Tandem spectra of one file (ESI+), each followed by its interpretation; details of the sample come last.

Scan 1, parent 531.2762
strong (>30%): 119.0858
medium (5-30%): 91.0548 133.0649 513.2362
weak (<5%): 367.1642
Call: Ranked ion formulas (unconfirmed): C21H43N2O13+ (75% of fragment height). By mass alone: 119.0858 C9H11+, 91.0548 C7H7+. Elutes at 11.2 min.

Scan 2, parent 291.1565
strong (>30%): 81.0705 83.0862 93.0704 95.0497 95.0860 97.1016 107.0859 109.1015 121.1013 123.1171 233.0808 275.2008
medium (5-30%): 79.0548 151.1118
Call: C15H24NaO4+; most likely C15H24O4 as [M+Na]+. No structure assigned. Elutes at 11.3 min.
Peak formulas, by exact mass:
  79.0548 C6H7+
  81.0705 C6H9+
  83.0862 C6H11+
  93.0704 C7H9+
  95.0497 C6H7O+
  95.0860 C7H11+
  97.1016 C7H13+
  107.0859 C8H11+
  109.1015 C8H13+
  121.1013 C9H13+
  123.1171 C9H15+
  151.1118 C10H15O+

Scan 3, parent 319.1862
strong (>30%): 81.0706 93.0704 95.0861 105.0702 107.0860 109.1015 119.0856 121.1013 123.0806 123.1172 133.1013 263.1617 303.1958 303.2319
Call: Ranked ion formulas (unconfirmed): C14H27N2O6+ (85% of fragment height). If right, neutral C14H26N2O6, [M+H]+. If C14H27N2O6+: fragment formulas: 263.1617 C11H23N2O5+, 133.1013 C10H13+, 123.1172 C9H15+, 123.0806 C8H11O+, 121.1013 C9H13+, 119.0856 C9H11+, 109.1015 C8H13+, 107.0860 C8H11+, 105.0702 C8H9+, 95.0861 C7H11+, 93.0704 C7H9+, 81.0706 C6H9+. Elutes at 11.3 min.

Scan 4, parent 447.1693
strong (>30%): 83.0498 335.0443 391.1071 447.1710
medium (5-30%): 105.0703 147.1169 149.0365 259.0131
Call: Neutral losses: C4H8 to 391.1071. By mass alone: 147.1169 C11H15+, 105.0703 C8H9+, 83.0498 C5H7O+. Elutes at 11.3 min.

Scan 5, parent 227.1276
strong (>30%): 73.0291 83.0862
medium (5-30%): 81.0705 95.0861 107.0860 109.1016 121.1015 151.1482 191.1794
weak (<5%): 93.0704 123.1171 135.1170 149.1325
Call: Tentatively 1,6-Bis(acryloyloxy)hexane, C=CC(=O)OCCCCCCOC(=O)C=C or a related isomer (C12H18O4, [M+H]+). Elutes at 11.3 min.
Peak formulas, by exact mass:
  73.0291 C3H5O2+
  81.0705 C6H9+
  83.0862 C6H11+
  93.0704 C7H9+
  95.0861 C7H11+
  107.0860 C8H11+
  109.1016 C8H13+
  121.1015 C9H13+
  123.1171 C9H15+
  135.1170 C10H15+ (loss of C2H4O4)
  149.1325 C11H17+ (loss of CH2O4)
Structure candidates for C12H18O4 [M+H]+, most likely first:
  1,6-Bis(acryloyloxy)hexane, C=CC(=O)OCCCCCCOC(=O)C=C, p=0.44
  (3-methyl-5-prop-2-enoyloxypentyl) prop-2-enoate, C=CC(=O)OCCC(C)CCOC(=O)C=C, p=0.08
  5-prop-2-enoyloxyhexyl prop-2-enoate, C=CC(=O)OCCCCC(C)OC(=O)C=C, p=0.04
  2-prop-2-enoyloxyhexyl prop-2-enoate, C=CC(=O)OCC(CCCC)OC(=O)C=C, p=0.04
  something else, p=0.40

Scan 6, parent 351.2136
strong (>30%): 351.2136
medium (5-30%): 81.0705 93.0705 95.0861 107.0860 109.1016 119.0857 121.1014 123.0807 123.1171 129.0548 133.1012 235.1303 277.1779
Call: C18H32NaO5+; most likely C18H32O5 as [M+Na]+. No structure assigned. Elutes at 11.3 min.
Peak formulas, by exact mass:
  81.0705 C6H9+
  93.0705 C7H9+
  95.0861 C7H11+
  107.0860 C8H11+
  109.1016 C8H13+
  119.0857 C9H11+
  121.1014 C9H13+
  123.0807 C8H11O+
  123.1171 C9H15+
  129.0548 C6H9O3+
  133.1012 C10H13+
  235.1303 C12H20NaO3+
  277.1779 C15H26NaO3+ (loss of C3H6O2)
  351.2136 C18H32NaO5+ (precursor)

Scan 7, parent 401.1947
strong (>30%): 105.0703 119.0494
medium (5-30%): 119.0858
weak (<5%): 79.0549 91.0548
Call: C23H29O6+; most likely C23H28O6 as [M+H]+. No structure assigned. Elutes at 11.4 min.
Peak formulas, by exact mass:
  79.0549 C6H7+
  91.0548 C7H7+
  105.0703 C8H9+
  119.0494 C8H7O+
  119.0858 C9H11+
Structure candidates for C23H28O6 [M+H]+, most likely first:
  CCc1ccc(C2OC3COC(c4ccc(C)cc4)OC3C(C(O)CO)O2)cc1, p=0.17
  CCc1ccc(C2OCC3OC(c4ccc(C)cc4)OC(C(O)CO)C3O2)cc1, p=0.13
  Cc1ccc(C2OCC3OC(c4ccc(C)c(C)c4)OC(C(O)CO)C3O2)cc1, p=0.10
  Cc1ccc(C2OC3COC(c4ccc(C)c(C)c4)OC3C(C(O)CO)O2)cc1, p=0.06
  something else, p=0.54

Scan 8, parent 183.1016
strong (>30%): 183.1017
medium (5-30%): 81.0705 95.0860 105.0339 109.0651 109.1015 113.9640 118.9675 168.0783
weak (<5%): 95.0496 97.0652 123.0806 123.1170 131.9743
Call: C10H15O3+; most likely C10H14O3 as [M+H]+. No structure assigned. Elutes at 11.4 min.
Peak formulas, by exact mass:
  81.0705 C6H9+
  95.0496 C6H7O+ (loss of C4H8O2)
  95.0860 C7H11+ (loss of C3H4O3)
  97.0652 C6H9O+ (loss of C4H6O2)
  105.0339 C7H5O+ (loss of C3H10O2)
  109.0651 C7H9O+ (loss of C3H6O2)
  109.1015 C8H13+ (loss of C2H2O3)
  123.0806 C8H11O+ (loss of C2H4O2)
  168.0783 C9H12O3+•
  183.1017 C10H15O3+ (precursor)

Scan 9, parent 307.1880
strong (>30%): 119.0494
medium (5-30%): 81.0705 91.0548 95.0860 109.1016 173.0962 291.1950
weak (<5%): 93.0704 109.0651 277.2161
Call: C16H28NaO4+; most likely C16H28O4 as [M+Na]+. No structure assigned. Elutes at 11.4 min.
Peak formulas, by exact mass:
  81.0705 C6H9+
  91.0548 C7H7+
  93.0704 C7H9+
  95.0860 C7H11+
  109.0651 C7H9O+
  109.1016 C8H13+
  119.0494 C8H7O+

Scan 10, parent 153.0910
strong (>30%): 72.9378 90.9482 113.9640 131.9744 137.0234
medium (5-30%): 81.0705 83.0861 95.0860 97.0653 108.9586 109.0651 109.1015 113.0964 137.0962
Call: Composition C9H13O2+; not identified further. Much of the strong signal is not assigned to this ion. Elutes at 11.4 min.

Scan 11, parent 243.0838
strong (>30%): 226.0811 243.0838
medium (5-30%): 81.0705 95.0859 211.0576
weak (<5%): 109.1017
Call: C15H15OS+; most likely C15H14OS as [M+H]+. No structure assigned. Elutes at 11.4 min.
Peak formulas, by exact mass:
  81.0705 C6H9+
  95.0859 C7H11+
  211.0576 C14H11S+ (loss of CH4O)
  226.0811 C15H14S+•
  243.0838 C15H15OS+ (precursor)
Structure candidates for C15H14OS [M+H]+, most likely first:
  9,9-dimethylthioxanthene 10-oxide, CC1(C)c2ccccc2S(=O)c2ccccc21, p=0.10
  2,7-dimethyl-9H-thioxanthene 10-oxide, Cc1ccc2c(c1)Cc1cc(C)ccc1S2=O, p=0.07
  2-ethyl-8-methyldibenzothiophene 5-oxide, CCc1ccc2c(c1)-c1cc(C)ccc1S2=O, p=0.04
  1,2-dimethyl-9H-thioxanthene 10-oxide, Cc1ccc2c(c1C)Cc1ccccc1S2=O, p=0.04
  something else, p=0.75

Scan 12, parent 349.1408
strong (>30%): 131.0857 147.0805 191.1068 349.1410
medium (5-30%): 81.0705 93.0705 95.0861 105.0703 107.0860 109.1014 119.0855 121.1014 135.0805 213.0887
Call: C20H22NaO4+; most likely C20H22O4 as [M+Na]+. No structure assigned. Elutes at 11.4 min.
Peak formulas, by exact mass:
  81.0705 C6H9+
  93.0705 C7H9+
  95.0861 C7H11+
  105.0703 C8H9+
  107.0860 C8H11+
  109.1014 C8H13+
  119.0855 C9H11+
  121.1014 C9H13+
  131.0857 C10H11+
  135.0805 C9H11O+
  147.0805 C10H11O+
  191.1068 C12H15O2+
  213.0887 C12H14NaO2+
  349.1410 C20H22NaO4+ (precursor)

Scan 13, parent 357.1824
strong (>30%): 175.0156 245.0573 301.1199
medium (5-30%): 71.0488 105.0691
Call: Ion formula probably C20H30KO3+. This ion alone may not settle the call. Elutes at 11.4 min.
Peak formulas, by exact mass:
  71.0488 C4H7O+
  175.0156 C8H8KO2+
  245.0573 C12H14KO3+
  301.1199 C16H22KO3+ (loss of C4H8)

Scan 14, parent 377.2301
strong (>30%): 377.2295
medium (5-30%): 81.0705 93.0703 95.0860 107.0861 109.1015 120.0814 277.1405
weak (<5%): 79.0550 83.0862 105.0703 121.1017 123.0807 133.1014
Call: By mass alone: 133.1014 C10H13+, 123.0807 C8H11O+, 121.1017 C9H13+, 120.0814 C8H10N+, 109.1015 C8H13+, 107.0861 C8H11+, 105.0703 C8H9+, 95.0860 C7H11+, 93.0703 C7H9+, 83.0862 C6H11+, 81.0705 C6H9+. Often a marker: 120.0814 (phenylalanine immonium); isomers are possible. Elutes at 11.4 min.

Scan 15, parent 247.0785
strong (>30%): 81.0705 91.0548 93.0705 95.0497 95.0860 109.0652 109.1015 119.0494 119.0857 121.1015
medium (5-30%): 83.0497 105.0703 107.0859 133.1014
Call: Ranked ion formulas (unconfirmed): C14H15O2S+ (96% of fragment height); C8H16NaO7+ (73% of fragment height). If C14H15O2S+: fragments: 133.1014 C10H13+, 119.0857 C9H11+, 119.0494 C8H7O+, 109.0652 C7H9O+, 107.0859 C8H11+, 105.0703 C8H9+, 95.0860 C7H11+, 95.0497 C6H7O+, 93.0705 C7H9+, 91.0548 C7H7+, 83.0497 C5H7O+, 81.0705 C6H9+. Elutes at 11.4 min.

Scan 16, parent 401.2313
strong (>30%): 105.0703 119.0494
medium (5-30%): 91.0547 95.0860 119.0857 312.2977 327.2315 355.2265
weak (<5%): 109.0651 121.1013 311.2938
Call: Ranked ion formulas (unconfirmed): C24H33O5+ (78% of fragment height). If C24H33O5+: main product ions: 355.2265 C23H31O3+, 327.2315 C22H31O2+, 121.1013 C9H13+, 119.0857 C9H11+, 119.0494 C8H7O+, 109.0651 C7H9O+, 105.0703 C8H9+, 95.0860 C7H11+, 91.0547 C7H7+. Elutes at 11.5 min.

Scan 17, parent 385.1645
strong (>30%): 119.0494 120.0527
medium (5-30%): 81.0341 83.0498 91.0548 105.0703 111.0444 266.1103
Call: C22H25O6+; most likely C22H24O6 as [M+H]+. No structure assigned. Elutes at 11.5 min.
Peak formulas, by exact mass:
  81.0341 C5H5O+
  83.0498 C5H7O+
  91.0548 C7H7+
  105.0703 C8H9+
  111.0444 C6H7O2+
  119.0494 C8H7O+

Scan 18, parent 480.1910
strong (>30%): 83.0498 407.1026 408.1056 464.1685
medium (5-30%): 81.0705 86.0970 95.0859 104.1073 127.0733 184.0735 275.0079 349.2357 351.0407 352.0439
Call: By mass alone: 104.1073 C5H14NO+, 95.0859 C7H11+, 86.0970 C5H12N+, 83.0498 C5H7O+, 81.0705 C6H9+. Often a marker: 104.1073 (choline); isomers are possible. Elutes at 11.5 min.

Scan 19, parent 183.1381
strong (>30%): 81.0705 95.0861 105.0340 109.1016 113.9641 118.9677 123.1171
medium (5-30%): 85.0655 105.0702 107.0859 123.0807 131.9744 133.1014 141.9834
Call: C11H19O2+; most likely C11H18O2 as [M+H]+. No structure assigned. Elutes at 11.5 min.
Peak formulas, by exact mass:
  81.0705 C6H9+
  85.0655 C5H9O+ (loss of C6H10O)
  95.0861 C7H11+ (loss of C4H8O2)
  105.0702 C8H9+ (loss of C3H10O2)
  107.0859 C8H11+ (loss of C3H8O2)
  109.1016 C8H13+ (loss of C3H6O2)
  123.0807 C8H11O+ (loss of C3H8O)
  123.1171 C9H15+ (loss of C2H4O2)
  133.1014 C10H13+ (loss of CH6O2)

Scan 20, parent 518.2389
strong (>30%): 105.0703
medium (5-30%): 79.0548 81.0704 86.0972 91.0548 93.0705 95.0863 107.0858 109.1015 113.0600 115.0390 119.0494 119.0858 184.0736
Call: Ranked ion formulas (unconfirmed): C27H36NO9+ (91% of fragment height). If C27H36NO9+: fragment formulas: 119.0858 C9H11+, 119.0494 C8H7O+, 115.0390 C5H7O3+, 113.0600 C6H9O2+, 109.1015 C8H13+, 107.0858 C8H11+, 105.0703 C8H9+, 95.0863 C7H11+, 93.0705 C7H9+, 91.0548 C7H7+, 81.0704 C6H9+, 79.0548 C6H7+. Elutes at 11.5 min.

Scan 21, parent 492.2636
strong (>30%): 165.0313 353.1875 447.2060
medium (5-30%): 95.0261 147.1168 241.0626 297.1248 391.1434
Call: Ranked ion formulas (unconfirmed): C23H44NO6P2+ (97% of fragment height). Neutral losses: C2H7N to 447.2060. By mass alone: 147.1168 C11H15+. Elutes at 11.5 min.

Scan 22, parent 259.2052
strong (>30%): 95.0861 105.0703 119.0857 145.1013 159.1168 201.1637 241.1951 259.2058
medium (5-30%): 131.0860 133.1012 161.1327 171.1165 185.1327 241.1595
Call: Neutral losses: H2O to 241.1951. By mass alone: 161.1327 C12H17+, 159.1168 C12H15+, 145.1013 C11H13+, 133.1012 C10H13+, 131.0860 C10H11+, 119.0857 C9H11+, 105.0703 C8H9+, 95.0861 C7H11+. Elutes at 11.5 min.

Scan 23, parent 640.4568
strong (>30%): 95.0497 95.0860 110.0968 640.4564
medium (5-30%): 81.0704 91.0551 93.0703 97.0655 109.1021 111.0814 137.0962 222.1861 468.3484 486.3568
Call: Ion formula probably C39H62NO6+. Elutes at 11.5 min.
Peak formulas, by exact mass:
  81.0704 C6H9+
  91.0551 C7H7+
  93.0703 C7H9+
  95.0497 C6H7O+
  95.0860 C7H11+
  97.0655 C6H9O+
  109.1021 C8H13+
  110.0968 C7H12N+
  111.0814 C7H11O+
  137.0962 C9H13O+
  222.1861 C14H24NO+
  468.3484 C30H46NO3+
  640.4564 C39H62NO6+ (precursor)

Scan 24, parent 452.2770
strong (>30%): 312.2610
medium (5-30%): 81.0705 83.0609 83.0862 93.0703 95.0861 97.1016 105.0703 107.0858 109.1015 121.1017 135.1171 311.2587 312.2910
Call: Composition C21H43NO7P+; not identified further. Likely class: Glycerophospholipids. A better scan would help confirm this. Elutes at 11.6 min.
Peak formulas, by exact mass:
  81.0705 C6H9+
  83.0862 C6H11+
  93.0703 C7H9+
  95.0861 C7H11+
  97.1016 C7H13+
  105.0703 C8H9+
  107.0858 C8H11+
  109.1015 C8H13+
  121.1017 C9H13+
  135.1171 C10H15+
  311.2587 C19H35O3+
  312.2910 C19H38NO2+

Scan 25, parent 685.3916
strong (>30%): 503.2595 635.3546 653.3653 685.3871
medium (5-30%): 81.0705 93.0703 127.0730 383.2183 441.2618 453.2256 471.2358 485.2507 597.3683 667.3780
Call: Neutral losses: CH4O to 653.3653. By mass alone: 93.0703 C7H9+, 81.0705 C6H9+. Elutes at 11.6 min.

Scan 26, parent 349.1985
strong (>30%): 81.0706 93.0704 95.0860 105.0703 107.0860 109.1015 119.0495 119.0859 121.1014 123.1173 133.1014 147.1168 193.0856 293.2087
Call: Ion formula probably C18H30NaO5+. This spectrum alone may not be enough to confirm it. Elutes at 11.6 min.
Peak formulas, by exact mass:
  81.0706 C6H9+
  93.0704 C7H9+
  95.0860 C7H11+
  105.0703 C8H9+
  107.0860 C8H11+
  109.1015 C8H13+
  119.0495 C8H7O+
  119.0859 C9H11+
  121.1014 C9H13+
  123.1173 C9H15+
  133.1014 C10H13+
  147.1168 C11H15+
  193.0856 C11H13O3+
  293.2087 C16H30NaO3+ (loss of C2O2)

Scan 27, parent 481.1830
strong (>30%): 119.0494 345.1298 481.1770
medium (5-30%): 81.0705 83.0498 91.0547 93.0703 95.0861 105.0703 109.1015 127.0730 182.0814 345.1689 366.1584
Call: By mass alone: 109.1015 C8H13+, 105.0703 C8H9+, 95.0861 C7H11+, 93.0703 C7H9+, 91.0547 C7H7+, 83.0498 C5H7O+, 81.0705 C6H9+. Elutes at 11.6 min.

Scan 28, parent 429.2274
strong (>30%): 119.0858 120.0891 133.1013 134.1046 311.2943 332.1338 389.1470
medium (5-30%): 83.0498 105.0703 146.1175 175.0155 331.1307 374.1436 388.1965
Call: By mass alone: 146.1175 C7H16NO2+, 133.1013 C10H13+, 119.0858 C9H11+, 105.0703 C8H9+, 83.0498 C5H7O+. Elutes at 11.6 min.

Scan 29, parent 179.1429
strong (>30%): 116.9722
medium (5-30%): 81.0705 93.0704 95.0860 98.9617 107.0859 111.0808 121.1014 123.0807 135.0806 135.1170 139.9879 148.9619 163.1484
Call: Composition C12H19O+; not identified further. Much of the strong signal is not assigned to this ion. Elutes at 11.7 min.

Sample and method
Organism listed for the study: Streptomyces
Acquired on: Q Exactive
Extract: methanol
Project: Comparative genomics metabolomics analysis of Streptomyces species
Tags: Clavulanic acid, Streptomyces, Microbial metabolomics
